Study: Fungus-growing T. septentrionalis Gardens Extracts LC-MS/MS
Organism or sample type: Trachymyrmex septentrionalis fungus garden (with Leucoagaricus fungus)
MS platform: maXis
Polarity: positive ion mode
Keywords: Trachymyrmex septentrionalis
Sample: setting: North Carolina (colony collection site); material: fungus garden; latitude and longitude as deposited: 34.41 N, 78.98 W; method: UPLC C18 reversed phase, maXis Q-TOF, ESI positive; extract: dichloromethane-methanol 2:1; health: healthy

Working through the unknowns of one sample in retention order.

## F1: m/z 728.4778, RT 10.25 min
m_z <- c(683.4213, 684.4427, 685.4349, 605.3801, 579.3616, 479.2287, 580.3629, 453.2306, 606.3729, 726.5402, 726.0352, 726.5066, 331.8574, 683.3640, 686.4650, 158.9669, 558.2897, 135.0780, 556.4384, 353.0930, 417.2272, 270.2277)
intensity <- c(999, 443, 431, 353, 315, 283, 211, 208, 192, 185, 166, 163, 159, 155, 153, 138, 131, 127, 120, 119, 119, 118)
Mass differences fit C2H2O to 686.4650, C2H7N to 683.4213. Formula: undetermined. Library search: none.

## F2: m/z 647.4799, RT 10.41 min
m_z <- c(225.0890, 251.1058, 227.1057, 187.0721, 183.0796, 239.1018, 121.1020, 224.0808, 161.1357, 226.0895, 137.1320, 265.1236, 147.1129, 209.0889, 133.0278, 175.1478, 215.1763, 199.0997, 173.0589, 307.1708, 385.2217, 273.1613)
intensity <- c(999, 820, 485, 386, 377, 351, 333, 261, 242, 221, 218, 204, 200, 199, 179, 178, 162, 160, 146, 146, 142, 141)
Small ions: 121.1020 C9H13+. Formula: undetermined. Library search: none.

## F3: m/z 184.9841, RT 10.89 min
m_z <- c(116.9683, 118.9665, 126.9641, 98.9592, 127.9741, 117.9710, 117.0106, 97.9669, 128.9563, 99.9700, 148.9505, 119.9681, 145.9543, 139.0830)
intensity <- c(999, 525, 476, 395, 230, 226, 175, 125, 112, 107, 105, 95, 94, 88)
Reads as inorganic or metal-containing ion.

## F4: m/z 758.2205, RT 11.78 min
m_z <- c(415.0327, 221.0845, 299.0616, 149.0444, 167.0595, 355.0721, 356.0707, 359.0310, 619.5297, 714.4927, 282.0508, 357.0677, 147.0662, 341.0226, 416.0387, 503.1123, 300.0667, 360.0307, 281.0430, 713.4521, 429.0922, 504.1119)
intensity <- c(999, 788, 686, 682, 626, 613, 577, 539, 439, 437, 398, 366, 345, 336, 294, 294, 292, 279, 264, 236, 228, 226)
Reads as siloxane background ion. A better scan would help confirm this.

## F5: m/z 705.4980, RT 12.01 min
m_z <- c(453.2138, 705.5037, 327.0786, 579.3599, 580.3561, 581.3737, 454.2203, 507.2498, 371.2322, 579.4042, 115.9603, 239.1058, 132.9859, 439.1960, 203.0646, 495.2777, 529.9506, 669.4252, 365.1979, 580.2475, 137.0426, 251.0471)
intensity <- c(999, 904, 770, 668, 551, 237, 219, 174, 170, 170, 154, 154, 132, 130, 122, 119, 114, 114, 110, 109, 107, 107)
Best ion formula, uncertain: C45H70O4P+. A better scan would help confirm this. Some main peaks are unassigned, so the spectrum may be mixed.

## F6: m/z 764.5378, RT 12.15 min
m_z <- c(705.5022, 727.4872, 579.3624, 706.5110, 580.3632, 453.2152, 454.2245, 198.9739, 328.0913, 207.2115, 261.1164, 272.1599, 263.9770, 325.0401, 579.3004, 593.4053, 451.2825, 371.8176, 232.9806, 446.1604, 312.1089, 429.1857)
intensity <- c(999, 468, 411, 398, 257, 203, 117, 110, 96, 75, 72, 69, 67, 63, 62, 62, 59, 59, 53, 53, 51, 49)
Best ion formula, uncertain: C40H79NO10P+. A better scan would help confirm this.
Fragment ions: 207.2115 C15H27+ | 312.1089 C14H18NO7+ | 429.1857 C17H34O10P+ | 451.2825 C22H44O7P+ | 579.3624 C29H56O9P+ | 580.3632 C28H55NO9P+ | 705.5022 C38H74O9P+

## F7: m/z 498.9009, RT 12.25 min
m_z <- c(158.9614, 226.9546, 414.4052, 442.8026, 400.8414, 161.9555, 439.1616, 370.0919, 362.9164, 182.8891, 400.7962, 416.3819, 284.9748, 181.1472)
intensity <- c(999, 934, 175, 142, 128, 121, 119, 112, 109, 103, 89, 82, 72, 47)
Reads as inorganic or metal-containing ion. A better scan would help confirm this.

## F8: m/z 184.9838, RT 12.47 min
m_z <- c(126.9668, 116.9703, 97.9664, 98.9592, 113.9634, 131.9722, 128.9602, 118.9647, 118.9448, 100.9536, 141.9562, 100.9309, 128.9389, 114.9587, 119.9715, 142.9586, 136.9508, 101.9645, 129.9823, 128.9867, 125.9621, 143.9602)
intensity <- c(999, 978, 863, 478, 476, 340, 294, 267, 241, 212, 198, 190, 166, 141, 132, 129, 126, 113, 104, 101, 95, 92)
Reads as inorganic or metal-containing ion.

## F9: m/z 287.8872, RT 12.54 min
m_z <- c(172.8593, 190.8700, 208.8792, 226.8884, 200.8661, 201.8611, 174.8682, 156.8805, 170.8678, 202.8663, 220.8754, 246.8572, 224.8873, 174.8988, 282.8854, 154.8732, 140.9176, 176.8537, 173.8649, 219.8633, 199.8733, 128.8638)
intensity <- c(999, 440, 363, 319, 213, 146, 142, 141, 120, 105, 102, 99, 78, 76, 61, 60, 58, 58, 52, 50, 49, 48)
Best ion formula, uncertain: C4H5Cl2KNO5S+. A better scan would help confirm this. Some main peaks are unassigned, so the spectrum may be mixed.
